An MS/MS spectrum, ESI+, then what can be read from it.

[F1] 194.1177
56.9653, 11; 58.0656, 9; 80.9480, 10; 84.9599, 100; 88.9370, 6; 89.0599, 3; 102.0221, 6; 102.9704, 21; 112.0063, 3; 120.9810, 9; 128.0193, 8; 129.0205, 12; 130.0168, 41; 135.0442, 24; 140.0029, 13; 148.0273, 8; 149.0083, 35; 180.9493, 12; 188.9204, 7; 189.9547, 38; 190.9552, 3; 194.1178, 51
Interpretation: Ion formula probably C11H16NO2+. Much of the strong signal is not assigned to this ion. Retention time: 13 s.

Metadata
Source given for the study: environmental samples
MS platform: Q Exactive
Preparation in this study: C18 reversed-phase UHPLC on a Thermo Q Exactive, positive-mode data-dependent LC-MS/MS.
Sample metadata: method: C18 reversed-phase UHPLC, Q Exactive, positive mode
Title: EMP 500 Metabolomics
